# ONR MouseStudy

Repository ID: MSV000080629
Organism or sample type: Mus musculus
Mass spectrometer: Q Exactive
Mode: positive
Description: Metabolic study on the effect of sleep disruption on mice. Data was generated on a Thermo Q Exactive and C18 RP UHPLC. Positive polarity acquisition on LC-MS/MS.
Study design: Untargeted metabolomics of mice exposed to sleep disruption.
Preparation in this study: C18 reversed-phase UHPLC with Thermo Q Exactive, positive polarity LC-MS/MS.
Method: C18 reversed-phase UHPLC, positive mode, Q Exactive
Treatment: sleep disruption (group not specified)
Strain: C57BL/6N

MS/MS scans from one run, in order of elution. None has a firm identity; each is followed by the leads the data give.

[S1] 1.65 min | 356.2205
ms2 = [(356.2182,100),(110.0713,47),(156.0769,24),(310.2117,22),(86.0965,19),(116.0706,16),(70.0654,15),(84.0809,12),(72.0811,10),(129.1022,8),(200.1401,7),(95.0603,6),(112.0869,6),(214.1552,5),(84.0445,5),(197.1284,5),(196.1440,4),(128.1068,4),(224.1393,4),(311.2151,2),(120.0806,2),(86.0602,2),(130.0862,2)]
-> Fragments with one fitting formula: 116.0706 C5H10NO2+, 95.0603 C5H7N2+, 86.0965 C5H12N+, 84.0809 C5H10N+, 84.0445 C4H6NO+, 72.0811 C4H10N+, 70.0654 C4H8N+. Possible markers: 86.0965 (leucine or isoleucine immonium), 84.0809 (lysine or pipecolate immonium), 70.0654 (proline immonium). No confident formula. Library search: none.

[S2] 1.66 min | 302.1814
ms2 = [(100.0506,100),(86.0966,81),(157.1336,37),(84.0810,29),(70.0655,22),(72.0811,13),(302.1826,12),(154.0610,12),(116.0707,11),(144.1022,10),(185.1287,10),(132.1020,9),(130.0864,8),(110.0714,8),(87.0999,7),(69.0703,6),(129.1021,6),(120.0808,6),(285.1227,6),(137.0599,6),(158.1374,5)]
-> Fragments with one fitting formula: 86.0966 C5H12N+, 84.0810 C5H10N+, 72.0811 C4H10N+, 70.0655 C4H8N+, 69.0703 C5H9+. Possible markers: 86.0966 (leucine or isoleucine immonium), 84.0810 (lysine or pipecolate immonium), 70.0655 (proline immonium). No confident formula. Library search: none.

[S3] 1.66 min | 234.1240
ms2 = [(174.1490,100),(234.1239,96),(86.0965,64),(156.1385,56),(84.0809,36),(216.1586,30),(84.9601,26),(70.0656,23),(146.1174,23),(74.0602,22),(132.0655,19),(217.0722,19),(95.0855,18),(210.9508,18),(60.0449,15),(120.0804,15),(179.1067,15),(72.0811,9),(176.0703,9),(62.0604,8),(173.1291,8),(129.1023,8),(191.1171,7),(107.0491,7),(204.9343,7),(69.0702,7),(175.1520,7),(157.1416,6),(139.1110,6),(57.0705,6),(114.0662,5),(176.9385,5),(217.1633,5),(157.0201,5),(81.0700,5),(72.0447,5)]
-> Tentative composition C12H16N3O2+. This scan alone may not settle the call.

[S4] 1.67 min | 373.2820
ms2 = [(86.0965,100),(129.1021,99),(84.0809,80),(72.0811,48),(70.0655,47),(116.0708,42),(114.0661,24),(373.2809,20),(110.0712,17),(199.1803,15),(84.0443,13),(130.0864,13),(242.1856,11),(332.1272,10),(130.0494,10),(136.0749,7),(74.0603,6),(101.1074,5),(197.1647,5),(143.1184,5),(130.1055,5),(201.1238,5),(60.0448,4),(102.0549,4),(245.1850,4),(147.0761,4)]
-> Tentatively Lys-Ile-Leu, CCC(C)C(NC(=O)C(N)CCCCN)C(=O)NC(CC(C)C)C(=O)O or a related isomer (C18H36N4O4, [M+H]+). Likely class: Polypeptides.
Peak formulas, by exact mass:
m/z 373.2809 precursor
m/z 245.1850 C12H25N2O3+
m/z 242.1856 C12H24N3O2+
m/z 201.1238 C9H17N2O3+
m/z 199.1803 C11H23N2O+
m/z 197.1647 C11H21N2O+
m/z 147.0761 C5H11N2O3+
m/z 143.1184 C7H15N2O+
m/z 136.0749 C8H10NO+
m/z 130.0864 C6H12NO2+
m/z 130.0494 C5H8NO3+
m/z 129.1021 C6H13N2O+
m/z 116.0708 C5H10NO2+
m/z 114.0661 C4H8N3O+
m/z 110.0712 C5H8N3+
m/z 102.0549 C4H8NO2+
m/z 101.1074 C5H13N2+
m/z 86.0965 C5H12N+
m/z 84.0809 C5H10N+
m/z 84.0443 C4H6NO+
m/z 74.0603 C3H8NO+
m/z 72.0811 C4H10N+
m/z 70.0655 C4H8N+
m/z 60.0448 C2H6NO+

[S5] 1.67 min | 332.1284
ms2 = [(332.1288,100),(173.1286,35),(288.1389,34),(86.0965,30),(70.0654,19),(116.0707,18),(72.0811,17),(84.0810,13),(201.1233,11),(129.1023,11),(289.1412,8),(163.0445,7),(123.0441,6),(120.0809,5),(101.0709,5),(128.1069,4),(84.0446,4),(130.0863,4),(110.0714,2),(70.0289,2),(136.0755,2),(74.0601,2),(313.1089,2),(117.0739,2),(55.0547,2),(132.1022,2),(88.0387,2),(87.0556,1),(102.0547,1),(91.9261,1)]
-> Precursor loses CO2 to 288.1389. Fragments with one fitting formula: 120.0809 C8H10N+, 116.0707 C5H10NO2+, 101.0709 C4H9N2O+, 86.0965 C5H12N+, 84.0810 C5H10N+, 84.0446 C4H6NO+, 74.0601 C3H8NO+, 72.0811 C4H10N+, 70.0654 C4H8N+, 70.0289 C3H4NO+. Possible markers: 86.0965 (leucine or isoleucine immonium), 84.0810 (lysine or pipecolate immonium), 70.0654 (proline immonium). No confident formula. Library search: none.

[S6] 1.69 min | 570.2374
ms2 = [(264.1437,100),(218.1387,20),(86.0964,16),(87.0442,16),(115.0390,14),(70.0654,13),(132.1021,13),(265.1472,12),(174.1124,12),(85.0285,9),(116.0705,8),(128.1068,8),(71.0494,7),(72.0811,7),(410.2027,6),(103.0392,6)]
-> Likely formula C23H39NO15 ([M+H]+, ion C23H40NO15+).
Peak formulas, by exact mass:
m/z 410.2027 C17H32NO10+
m/z 264.1437 C11H22NO6+
m/z 218.1387 C10H20NO4+
m/z 174.1124 C8H16NO3+
m/z 132.1021 C6H14NO2+
m/z 128.1068 C7H14NO+
m/z 116.0705 C5H10NO2+
m/z 115.0390 C5H7O3+
m/z 103.0392 C4H7O3+
m/z 87.0442 C4H7O2+
m/z 86.0964 C5H12N+
m/z 85.0285 C4H5O2+
m/z 72.0811 C4H10N+
m/z 71.0494 C4H7O+
m/z 70.0654 C4H8N+

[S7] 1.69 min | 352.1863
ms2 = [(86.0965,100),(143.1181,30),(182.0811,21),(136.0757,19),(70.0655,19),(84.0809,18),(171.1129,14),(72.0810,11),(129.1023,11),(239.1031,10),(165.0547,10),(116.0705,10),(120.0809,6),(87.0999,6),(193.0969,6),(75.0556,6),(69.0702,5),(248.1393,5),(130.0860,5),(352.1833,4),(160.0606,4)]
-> Tentatively Gly-Ile-Tyr, CCC(C)C(NC(=O)CN)C(=O)NC(Cc1ccc(O)cc1)C(=O)O or a related isomer (C17H25N3O5, [M+H]+).
Candidates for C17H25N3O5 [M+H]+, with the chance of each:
Gly-Leu-Tyr, CC(C)CC(NC(=O)CN)C(=O)NC(Cc1ccc(O)cc1)C(=O)O: 0.07
Gly-Ile-Tyr, CCC(C)C(NC(=O)CN)C(=O)NC(Cc1ccc(O)cc1)C(=O)O: 0.06
Ile-Gly-Tyr, CCC(C)C(N)C(=O)NCC(=O)NC(Cc1ccc(O)cc1)C(=O)O: 0.06
Leu-Gly-Tyr, CC(C)CC(N)C(=O)NCC(=O)NC(Cc1ccc(O)cc1)C(=O)O: 0.05
other: 0.76
Peak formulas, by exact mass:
m/z 352.1833 precursor
m/z 248.1393 C13H18N3O2+
m/z 239.1031 C11H15N2O4+
m/z 193.0969 C10H13N2O2+
m/z 182.0811 C9H12NO3+
m/z 171.1129 C8H15N2O2+
m/z 165.0547 C9H9O3+
m/z 160.0606 C6H10NO4+
m/z 143.1181 C7H15N2O+
m/z 136.0757 C8H10NO+
m/z 130.0860 C6H12NO2+
m/z 129.1023 C6H13N2O+
m/z 120.0809 C8H10N+
m/z 116.0705 C5H10NO2+
m/z 86.0965 C5H12N+
m/z 84.0809 C5H10N+
m/z 75.0556 C2H7N2O+
m/z 72.0810 C4H10N+
m/z 70.0655 C4H8N+
m/z 69.0702 C5H9+

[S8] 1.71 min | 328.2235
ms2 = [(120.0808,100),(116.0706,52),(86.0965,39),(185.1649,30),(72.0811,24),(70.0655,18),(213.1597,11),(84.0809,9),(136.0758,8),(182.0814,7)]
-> Tentatively Leu-Val-Pro, CC(C)CC(N)C(=O)NC(C(=O)N1CCCC1C(=O)O)C(C)C or a related isomer (C16H29N3O4, [M+H]+). Likely class: Carboxylic acids and derivatives.
Candidates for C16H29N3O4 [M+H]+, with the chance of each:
Val-Ile-Pro, CCC(C)C(NC(=O)C(N)C(C)C)C(=O)N1CCCC1C(=O)O: 0.15
Val-Leu-Pro, CC(C)CC(NC(=O)C(N)C(C)C)C(=O)N1CCCC1C(=O)O: 0.14
Leu-Val-Pro, CC(C)CC(N)C(=O)NC(C(=O)N1CCCC1C(=O)O)C(C)C: 0.08
Ile-Val-Pro, CCC(C)C(N)C(=O)NC(C(=O)N1CCCC1C(=O)O)C(C)C: 0.05
other: 0.58
Peak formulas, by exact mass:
m/z 213.1597 C11H21N2O2+
m/z 185.1649 C10H21N2O+
m/z 182.0814 C9H12NO3+
m/z 136.0758 C8H10NO+
m/z 120.0808 C8H10N+
m/z 116.0706 C5H10NO2+
m/z 86.0965 C5H12N+
m/z 84.0809 C5H10N+
m/z 72.0811 C4H10N+
m/z 70.0655 C4H8N+

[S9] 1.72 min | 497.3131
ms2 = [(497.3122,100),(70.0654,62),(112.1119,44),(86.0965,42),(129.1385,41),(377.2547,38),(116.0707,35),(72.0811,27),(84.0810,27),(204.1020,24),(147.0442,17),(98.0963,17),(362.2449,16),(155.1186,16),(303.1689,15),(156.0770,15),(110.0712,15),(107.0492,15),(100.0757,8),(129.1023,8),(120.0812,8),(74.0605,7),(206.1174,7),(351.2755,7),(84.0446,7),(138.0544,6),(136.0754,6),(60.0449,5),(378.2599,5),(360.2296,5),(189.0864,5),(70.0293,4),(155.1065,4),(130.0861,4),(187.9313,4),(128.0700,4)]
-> Likely formula C28H40N4O4 ([M+H]+, ion C28H41N4O4+). This scan alone may not settle the call.
Candidates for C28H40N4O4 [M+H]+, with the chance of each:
O=C1CC(c2ccc(O)cc2)NCCCNCCCCN(C(=O)CCc2ccc(O)cc2)CCCN1 (in silico): 0.16
other: 0.84
Peak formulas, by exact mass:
m/z 497.3122 precursor
m/z 377.2547 C20H33N4O3+
m/z 362.2449 C20H32N3O3+
m/z 351.2755 C19H35N4O2+
m/z 303.1689 C17H23N2O3+
m/z 206.1174 C12H16NO2+
m/z 204.1020 C12H14NO2+
m/z 189.0864 C7H13N2O4+
m/z 156.0770 C6H10N3O2+
m/z 155.1186 C8H15N2O+
m/z 155.1065 C9H15O2+
m/z 147.0442 C9H7O2+
m/z 138.0544 C7H8NO2+
m/z 136.0754 C8H10NO+
m/z 130.0861 C6H12NO2+
m/z 129.1385 C7H17N2+
m/z 129.1023 C6H13N2O+
m/z 128.0700 C6H10NO2+
m/z 120.0812 C8H10N+
m/z 116.0707 C5H10NO2+
m/z 112.1119 C7H14N+
m/z 110.0712 C5H8N3+
m/z 107.0492 C7H7O+
m/z 100.0757 C5H10NO+
m/z 98.0963 C6H12N+
m/z 86.0965 C5H12N+
m/z 84.0810 C5H10N+
m/z 84.0446 C4H6NO+
m/z 74.0605 C3H8NO+
m/z 72.0811 C4H10N+
m/z 70.0654 C4H8N+
m/z 70.0293 C3H4NO+
m/z 60.0449 C2H6NO+

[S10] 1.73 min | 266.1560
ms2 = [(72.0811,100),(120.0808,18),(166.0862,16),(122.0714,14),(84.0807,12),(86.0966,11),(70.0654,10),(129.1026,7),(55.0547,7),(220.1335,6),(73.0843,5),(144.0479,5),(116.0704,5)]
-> Fragments with one fitting formula: 120.0808 C8H10N+, 86.0966 C5H12N+, 84.0807 C5H10N+, 72.0811 C4H10N+, 70.0654 C4H8N+, 55.0547 C4H7+. Possible markers: 120.0808 (phenylalanine immonium). No confident formula. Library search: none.

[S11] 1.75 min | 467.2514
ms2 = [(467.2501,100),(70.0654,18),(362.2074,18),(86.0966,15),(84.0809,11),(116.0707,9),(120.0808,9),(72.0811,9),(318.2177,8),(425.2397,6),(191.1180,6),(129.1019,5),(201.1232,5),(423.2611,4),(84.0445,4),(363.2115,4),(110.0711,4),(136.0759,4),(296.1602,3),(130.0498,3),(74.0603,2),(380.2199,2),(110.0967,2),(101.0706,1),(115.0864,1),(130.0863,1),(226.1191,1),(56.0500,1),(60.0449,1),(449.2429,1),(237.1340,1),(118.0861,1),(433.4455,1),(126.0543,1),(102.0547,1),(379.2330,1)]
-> Tentative composition C22H35N4O7+.
Peak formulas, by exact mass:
m/z 467.2501 precursor
m/z 425.2397 C20H33N4O6+
m/z 423.2611 C21H35N4O5+
m/z 379.2330 C19H31N4O4+
m/z 362.2074 C19H28N3O4+
m/z 318.2177 C18H28N3O2+
m/z 296.1602 C14H22N3O4+
m/z 226.1191 C10H16N3O3+
m/z 201.1232 C9H17N2O3+
m/z 191.1180 C11H15N2O+
m/z 136.0759 C8H10NO+
m/z 130.0863 C6H12NO2+
m/z 130.0498 C5H8NO3+
m/z 129.1019 C6H13N2O+
m/z 126.0543 C6H8NO2+
m/z 120.0808 C8H10N+
m/z 118.0861 C5H12NO2+
m/z 116.0707 C5H10NO2+
m/z 115.0864 C5H11N2O+
m/z 110.0967 C7H12N+
m/z 110.0711 C5H8N3+
m/z 102.0547 C4H8NO2+
m/z 101.0706 C4H9N2O+
m/z 86.0966 C5H12N+
m/z 84.0809 C5H10N+
m/z 84.0445 C4H6NO+
m/z 74.0603 C3H8NO+
m/z 72.0811 C4H10N+
m/z 70.0654 C4H8N+
m/z 60.0449 C2H6NO+
m/z 56.0500 C3H6N+

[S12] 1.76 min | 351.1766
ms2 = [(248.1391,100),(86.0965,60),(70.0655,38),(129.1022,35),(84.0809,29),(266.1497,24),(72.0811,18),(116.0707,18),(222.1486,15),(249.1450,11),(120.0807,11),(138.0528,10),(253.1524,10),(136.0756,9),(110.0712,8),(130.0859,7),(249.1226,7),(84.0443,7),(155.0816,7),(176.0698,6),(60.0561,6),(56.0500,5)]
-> Fragments with one fitting formula: 120.0807 C8H10N+, 116.0707 C5H10NO2+, 86.0965 C5H12N+, 84.0809 C5H10N+, 84.0443 C4H6NO+, 72.0811 C4H10N+, 70.0655 C4H8N+, 56.0500 C3H6N+. Possible markers: 86.0965 (leucine or isoleucine immonium), 84.0809 (lysine or pipecolate immonium), 70.0655 (proline immonium). No confident formula. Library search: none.

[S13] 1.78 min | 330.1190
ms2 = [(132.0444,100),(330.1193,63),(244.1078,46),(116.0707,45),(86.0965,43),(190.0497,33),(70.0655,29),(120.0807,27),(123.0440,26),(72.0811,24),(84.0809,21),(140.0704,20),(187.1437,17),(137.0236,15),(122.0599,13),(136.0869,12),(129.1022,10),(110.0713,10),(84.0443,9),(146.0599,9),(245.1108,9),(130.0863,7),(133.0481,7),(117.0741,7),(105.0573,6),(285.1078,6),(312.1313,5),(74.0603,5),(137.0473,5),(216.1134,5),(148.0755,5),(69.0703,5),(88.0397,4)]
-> Fragments with one fitting formula: 120.0807 C8H10N+, 116.0707 C5H10NO2+, 86.0965 C5H12N+, 84.0809 C5H10N+, 84.0443 C4H6NO+, 74.0603 C3H8NO+, 72.0811 C4H10N+, 70.0655 C4H8N+. Possible markers: 120.0807 (phenylalanine immonium), 86.0965 (leucine or isoleucine immonium), 84.0809 (lysine or pipecolate immonium). No confident formula. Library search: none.

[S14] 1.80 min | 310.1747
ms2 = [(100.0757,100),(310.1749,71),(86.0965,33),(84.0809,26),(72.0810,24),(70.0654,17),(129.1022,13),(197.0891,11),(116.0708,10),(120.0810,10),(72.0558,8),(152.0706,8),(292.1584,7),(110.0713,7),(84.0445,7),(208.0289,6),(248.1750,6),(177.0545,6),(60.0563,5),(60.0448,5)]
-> Tentative composition C13H25N3NaO4+.
Peak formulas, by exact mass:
m/z 310.1749 precursor
m/z 197.0891 C7H14N2NaO3+
m/z 152.0706 C8H10NO2+
m/z 129.1022 C6H13N2O+
m/z 120.0810 C8H10N+
m/z 116.0708 C5H10NO2+
m/z 110.0713 C5H8N3+
m/z 100.0757 C5H10NO+
m/z 86.0965 C5H12N+
m/z 84.0809 C5H10N+
m/z 84.0445 C4H6NO+
m/z 72.0810 C4H10N+
m/z 70.0654 C4H8N+
m/z 60.0448 C2H6NO+

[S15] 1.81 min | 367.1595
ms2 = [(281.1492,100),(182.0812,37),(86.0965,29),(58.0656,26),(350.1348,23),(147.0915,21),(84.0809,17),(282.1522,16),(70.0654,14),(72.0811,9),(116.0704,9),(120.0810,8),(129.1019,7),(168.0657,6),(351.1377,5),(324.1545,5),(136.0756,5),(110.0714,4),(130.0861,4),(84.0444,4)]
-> Tentative composition C16H23N4O6+. This scan alone may not settle the call.
Peak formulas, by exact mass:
m/z 350.1348 C16H20N3O6+
m/z 324.1545 C15H22N3O5+
m/z 281.1492 C14H21N2O4+
m/z 182.0812 C9H12NO3+
m/z 168.0657 C8H10NO3+
m/z 147.0915 C9H11N2+
m/z 136.0756 C8H10NO+
m/z 130.0861 C6H12NO2+
m/z 129.1019 C6H13N2O+
m/z 120.0810 C8H10N+
m/z 116.0704 C5H10NO2+
m/z 110.0714 C5H8N3+
m/z 86.0965 C5H12N+
m/z 84.0809 C5H10N+
m/z 84.0444 C4H6NO+
m/z 72.0811 C4H10N+
m/z 70.0654 C4H8N+
m/z 58.0656 C3H8N+

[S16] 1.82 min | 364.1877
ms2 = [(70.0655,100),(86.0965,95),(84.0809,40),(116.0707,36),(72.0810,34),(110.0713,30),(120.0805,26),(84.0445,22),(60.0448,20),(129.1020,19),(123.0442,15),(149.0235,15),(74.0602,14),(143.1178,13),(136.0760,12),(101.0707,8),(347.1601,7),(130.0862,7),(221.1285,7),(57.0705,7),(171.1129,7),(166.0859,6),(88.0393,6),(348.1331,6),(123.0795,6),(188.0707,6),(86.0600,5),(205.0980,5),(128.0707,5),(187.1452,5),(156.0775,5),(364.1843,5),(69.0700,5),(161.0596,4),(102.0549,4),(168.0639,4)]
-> Tentative composition C18H26N3O5+.
Peak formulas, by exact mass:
m/z 364.1843 precursor
m/z 347.1601 C18H23N2O5+
m/z 221.1285 C12H17N2O2+
m/z 205.0980 C11H13N2O2+
m/z 188.0707 C11H10NO2+
m/z 187.1452 C9H19N2O2+
m/z 171.1129 C8H15N2O2+
m/z 166.0859 C9H12NO2+
m/z 161.0596 C10H9O2+
m/z 156.0775 C6H10N3O2+
m/z 149.0235 C8H5O3+
m/z 143.1178 C7H15N2O+
m/z 136.0760 C8H10NO+
m/z 130.0862 C6H12NO2+
m/z 129.1020 C6H13N2O+
m/z 128.0707 C6H10NO2+
m/z 123.0442 C7H7O2+
m/z 120.0805 C8H10N+
m/z 116.0707 C5H10NO2+
m/z 110.0713 C5H8N3+
m/z 102.0549 C4H8NO2+
m/z 101.0707 C4H9N2O+
m/z 88.0393 C3H6NO2+
m/z 86.0965 C5H12N+
m/z 86.0600 C4H8NO+
m/z 84.0809 C5H10N+
m/z 84.0445 C4H6NO+
m/z 74.0602 C3H8NO+
m/z 72.0810 C4H10N+
m/z 70.0655 C4H8N+
m/z 69.0700 C5H9+
m/z 60.0448 C2H6NO+
m/z 57.0705 C4H9+
